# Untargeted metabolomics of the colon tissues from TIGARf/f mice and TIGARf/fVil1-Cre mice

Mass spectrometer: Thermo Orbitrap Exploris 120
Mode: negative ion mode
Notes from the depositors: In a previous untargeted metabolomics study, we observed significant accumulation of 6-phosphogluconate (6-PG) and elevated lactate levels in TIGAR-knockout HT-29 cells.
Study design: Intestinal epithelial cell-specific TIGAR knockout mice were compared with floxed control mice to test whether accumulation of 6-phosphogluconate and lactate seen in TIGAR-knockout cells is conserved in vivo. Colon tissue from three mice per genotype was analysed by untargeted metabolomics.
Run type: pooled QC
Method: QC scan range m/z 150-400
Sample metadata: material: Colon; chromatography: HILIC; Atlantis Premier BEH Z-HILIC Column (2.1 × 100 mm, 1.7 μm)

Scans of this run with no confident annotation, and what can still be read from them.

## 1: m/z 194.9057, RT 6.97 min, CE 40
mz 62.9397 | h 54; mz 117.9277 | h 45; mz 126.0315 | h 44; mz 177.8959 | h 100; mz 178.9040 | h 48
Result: Reads as inorganic or metal-containing ion. Estimated probability 0.65.

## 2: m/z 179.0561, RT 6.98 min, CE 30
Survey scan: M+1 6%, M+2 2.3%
mz 87.0090 | h 47 | id C3H3O3- loss of C3H8O3; mz 161.0463 | h 100 | id C6H9O5- loss of H2O; mz 179.0559 | h 93 | id precursor
Result: Likely formula C6H12O6 ([M-H]-, ion C6H11O6-). A better scan would help confirm this. Estimated probability 0.81.
Candidates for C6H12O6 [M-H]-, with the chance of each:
myo-Inositol, OC1C(O)C(O)C(O)C(O)C1O (33%)
not listed (67%)

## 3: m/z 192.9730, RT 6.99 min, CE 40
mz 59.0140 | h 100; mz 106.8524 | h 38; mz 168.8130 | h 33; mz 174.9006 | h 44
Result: Reads as inorganic or metal-containing ion. Estimated probability 0.65. The spectrum may be mixed.

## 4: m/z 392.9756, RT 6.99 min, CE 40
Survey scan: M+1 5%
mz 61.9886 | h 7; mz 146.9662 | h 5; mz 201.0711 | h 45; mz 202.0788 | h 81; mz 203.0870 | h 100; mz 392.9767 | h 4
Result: Tentative formulas, best first: C18H11Cl2O4S-, score 0.14.

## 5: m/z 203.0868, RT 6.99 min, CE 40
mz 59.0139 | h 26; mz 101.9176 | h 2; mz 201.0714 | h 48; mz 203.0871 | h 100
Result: Ion formula probably C16H11-. The spectrum may be mixed.

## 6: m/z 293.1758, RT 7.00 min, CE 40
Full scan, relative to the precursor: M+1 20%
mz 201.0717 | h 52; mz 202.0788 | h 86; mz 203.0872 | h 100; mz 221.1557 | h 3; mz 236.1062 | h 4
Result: Ion formula probably C17H25O4-. Much of the strong signal is not assigned to this ion.

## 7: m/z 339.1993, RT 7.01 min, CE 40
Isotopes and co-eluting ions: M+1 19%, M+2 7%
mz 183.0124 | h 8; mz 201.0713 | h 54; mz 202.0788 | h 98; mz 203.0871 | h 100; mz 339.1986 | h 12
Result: Tentative formulas, best first: C20H24FN4-, score 0.09.

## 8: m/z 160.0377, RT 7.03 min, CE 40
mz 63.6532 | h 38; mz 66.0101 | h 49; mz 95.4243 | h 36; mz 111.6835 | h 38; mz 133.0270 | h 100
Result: Likely formula C5H3N7 ([M-H]-, ion C5H2N7-). Estimated probability 0.99. The spectrum may be mixed.
Candidates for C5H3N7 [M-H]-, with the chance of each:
N#CNc1nc(N)nc(C#N)n1 (in silico) (13%)
[4-(cyanoamino)-1,3,5-triazin-2-yl]cyanamide, N#CNc1ncnc(NC#N)n1 (6%)
N#Cc1nnc2ncnn2c1N (4%)
N#Cc1nc(-n2cnnc2)n[nH]1 (in silico) (3%)
not listed (74%)

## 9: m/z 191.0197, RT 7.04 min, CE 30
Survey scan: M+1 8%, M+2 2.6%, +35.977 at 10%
mz 68.0414 | h 27; mz 70.9839 | h 27; mz 87.0091 | h 54 | id C3H3O3- loss of C3H4O4; mz 111.0090 | h 100 | id C5H3O3- loss of CH4O4
Result: Likely Citric acid, O=C(O)CC(O)(CC(=O)O)C(=O)O or a close isomer (C6H8O7, [M-H]-). Estimated probability 0.84.
Candidates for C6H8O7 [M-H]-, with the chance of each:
Citric acid, O=C(O)CC(O)(CC(=O)O)C(=O)O (49%)
2-(dioxiran-3-ylmethyl)-2-hydroxybutanedioic acid, O=C(O)CC(O)(CC1OO1)C(=O)O (10%)
4,5-dehydro-glucuronic acid, O=C(O)C1=C(O)C(O)C(O)C(O)O1 (5%)
not listed (36%)

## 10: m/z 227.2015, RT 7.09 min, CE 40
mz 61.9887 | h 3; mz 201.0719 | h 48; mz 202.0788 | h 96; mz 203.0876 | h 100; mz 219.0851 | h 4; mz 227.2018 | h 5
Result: Ion formula C14H27O2-; adduct and structure open. Much of the strong signal is not assigned to this ion. The spectrum may be mixed.

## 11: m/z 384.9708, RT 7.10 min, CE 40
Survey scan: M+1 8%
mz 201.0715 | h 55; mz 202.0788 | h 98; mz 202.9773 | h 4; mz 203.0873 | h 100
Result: Tentative formulas, best first: C16H11Cl2O5S-, score 0.17.

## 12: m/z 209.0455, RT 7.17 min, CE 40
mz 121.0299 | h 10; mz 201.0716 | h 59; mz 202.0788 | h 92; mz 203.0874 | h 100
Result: Ion formula probably C10H9O5-. Much of the strong signal is not assigned to this ion. The spectrum may be mixed.

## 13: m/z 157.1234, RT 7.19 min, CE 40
mz 59.0139 | h 85 | id C2H3O2- loss of C7H14; mz 112.9225 | h 29; mz 133.9813 | h 27; mz 157.1237 | h 100 | id precursor
Result: Likely formula C9H18O2 ([M-H]-, ion C9H17O2-). Estimated probability 0.84. The spectrum may be mixed.
Candidates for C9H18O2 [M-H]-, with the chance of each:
Heptyl acetate, CCCCCCCOC(C)=O (32%)
not listed (68%)

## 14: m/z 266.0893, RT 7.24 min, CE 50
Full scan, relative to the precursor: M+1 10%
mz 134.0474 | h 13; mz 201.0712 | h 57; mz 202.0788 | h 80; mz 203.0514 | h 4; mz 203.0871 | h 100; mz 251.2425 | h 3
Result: Ion formula probably C10H12N5O4-. Much of the strong signal is not assigned to this ion.

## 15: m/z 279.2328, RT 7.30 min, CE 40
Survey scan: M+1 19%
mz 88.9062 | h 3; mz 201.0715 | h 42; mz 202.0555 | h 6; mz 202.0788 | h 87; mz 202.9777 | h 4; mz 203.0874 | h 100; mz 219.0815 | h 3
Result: Ion formula probably C18H31O2-. Much of the strong signal is not assigned to this ion.

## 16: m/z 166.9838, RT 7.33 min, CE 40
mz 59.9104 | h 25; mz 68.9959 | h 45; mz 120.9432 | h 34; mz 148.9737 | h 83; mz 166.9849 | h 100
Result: Reads as inorganic or metal-containing ion. Estimated probability 0.65.
